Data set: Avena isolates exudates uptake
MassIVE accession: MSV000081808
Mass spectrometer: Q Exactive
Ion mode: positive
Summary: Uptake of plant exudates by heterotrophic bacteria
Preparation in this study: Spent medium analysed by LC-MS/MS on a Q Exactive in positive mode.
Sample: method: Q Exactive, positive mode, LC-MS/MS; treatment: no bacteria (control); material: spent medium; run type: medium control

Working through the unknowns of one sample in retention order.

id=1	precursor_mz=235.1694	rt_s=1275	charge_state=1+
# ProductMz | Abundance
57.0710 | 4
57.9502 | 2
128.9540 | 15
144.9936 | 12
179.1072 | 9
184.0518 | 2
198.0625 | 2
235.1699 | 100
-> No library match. Formula: undetermined. By mass alone: 57.0710 C4H9+.

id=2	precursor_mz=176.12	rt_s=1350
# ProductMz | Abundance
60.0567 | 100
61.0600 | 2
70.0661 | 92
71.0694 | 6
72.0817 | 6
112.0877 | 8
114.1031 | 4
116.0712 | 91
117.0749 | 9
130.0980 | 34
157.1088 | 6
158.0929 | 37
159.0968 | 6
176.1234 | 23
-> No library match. Formula: undetermined. By mass alone: 72.0817 C4H10N+, 70.0661 C4H8N+. Possible markers: 70.0661 (proline immonium).

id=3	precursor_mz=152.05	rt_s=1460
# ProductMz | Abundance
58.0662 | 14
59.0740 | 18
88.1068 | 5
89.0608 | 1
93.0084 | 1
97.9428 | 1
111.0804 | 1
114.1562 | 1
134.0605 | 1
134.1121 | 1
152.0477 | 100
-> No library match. Formula: undetermined. By mass alone: 89.0608 C4H9O2+, 58.0662 C3H8N+.

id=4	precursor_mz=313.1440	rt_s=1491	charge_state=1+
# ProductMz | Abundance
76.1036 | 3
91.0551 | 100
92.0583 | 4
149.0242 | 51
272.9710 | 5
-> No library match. Formula: undetermined. By mass alone: 91.0551 C7H7+. Possible markers: 91.0551 (benzyl or tropylium).

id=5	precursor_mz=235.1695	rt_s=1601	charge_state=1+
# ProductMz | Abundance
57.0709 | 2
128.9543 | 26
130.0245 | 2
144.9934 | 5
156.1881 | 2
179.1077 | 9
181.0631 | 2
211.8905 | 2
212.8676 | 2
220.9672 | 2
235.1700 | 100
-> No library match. Formula: undetermined. By mass alone: 57.0709 C4H9+.

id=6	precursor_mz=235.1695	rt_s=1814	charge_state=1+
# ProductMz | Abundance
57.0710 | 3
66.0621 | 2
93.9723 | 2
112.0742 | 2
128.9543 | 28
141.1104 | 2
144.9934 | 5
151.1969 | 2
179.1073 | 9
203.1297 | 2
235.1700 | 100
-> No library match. Formula: undetermined. By mass alone: 57.0710 C4H9+.

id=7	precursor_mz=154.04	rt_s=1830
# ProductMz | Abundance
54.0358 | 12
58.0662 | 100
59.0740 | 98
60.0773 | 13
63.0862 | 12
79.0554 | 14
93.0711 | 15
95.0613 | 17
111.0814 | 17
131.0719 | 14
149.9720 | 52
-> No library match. Formula: undetermined.

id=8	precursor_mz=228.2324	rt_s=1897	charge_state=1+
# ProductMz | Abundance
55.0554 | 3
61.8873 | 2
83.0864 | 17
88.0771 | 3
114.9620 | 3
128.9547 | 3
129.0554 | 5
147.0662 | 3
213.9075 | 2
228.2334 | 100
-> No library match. Formula: undetermined. By mass alone: 83.0864 C6H11+, 55.0554 C4H7+.

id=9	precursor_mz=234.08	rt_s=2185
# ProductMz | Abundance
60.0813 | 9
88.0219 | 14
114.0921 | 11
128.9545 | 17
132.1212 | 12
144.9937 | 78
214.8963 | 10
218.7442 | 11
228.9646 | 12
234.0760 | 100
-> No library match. Formula: undetermined. By mass alone: 114.0921 C6H12NO+, 60.0813 C3H10N+.

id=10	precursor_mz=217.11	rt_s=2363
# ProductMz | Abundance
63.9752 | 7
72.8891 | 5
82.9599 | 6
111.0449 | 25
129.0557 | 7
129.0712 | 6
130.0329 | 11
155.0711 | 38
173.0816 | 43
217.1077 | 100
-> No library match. Formula: undetermined. By mass alone: 129.0557 C6H9O3+.

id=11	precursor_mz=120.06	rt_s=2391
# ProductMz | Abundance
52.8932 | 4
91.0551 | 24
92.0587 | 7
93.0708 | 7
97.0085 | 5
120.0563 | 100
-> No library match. Formula: undetermined.

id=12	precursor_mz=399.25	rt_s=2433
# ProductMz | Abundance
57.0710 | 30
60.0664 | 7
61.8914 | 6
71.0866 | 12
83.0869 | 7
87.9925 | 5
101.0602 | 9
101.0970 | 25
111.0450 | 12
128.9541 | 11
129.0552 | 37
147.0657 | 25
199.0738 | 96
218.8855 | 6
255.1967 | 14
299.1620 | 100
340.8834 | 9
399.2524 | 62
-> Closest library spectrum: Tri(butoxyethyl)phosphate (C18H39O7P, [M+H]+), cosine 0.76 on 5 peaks; too weak to name it. Formula: undetermined. By mass alone: 111.0450 C6H7O2+, 101.0970 C6H13O+, 71.0866 C5H11+, 57.0710 C4H9+.

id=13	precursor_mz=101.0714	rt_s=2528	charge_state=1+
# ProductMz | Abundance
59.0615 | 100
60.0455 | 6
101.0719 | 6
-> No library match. Formula: undetermined. By mass alone: 60.0455 C2H6NO+, 59.0615 C2H7N2+.

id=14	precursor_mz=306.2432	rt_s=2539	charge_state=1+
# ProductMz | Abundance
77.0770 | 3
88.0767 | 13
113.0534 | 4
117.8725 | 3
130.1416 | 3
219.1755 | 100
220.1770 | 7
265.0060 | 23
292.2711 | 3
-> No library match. Formula: undetermined. By mass alone: 88.0767 C4H10NO+.
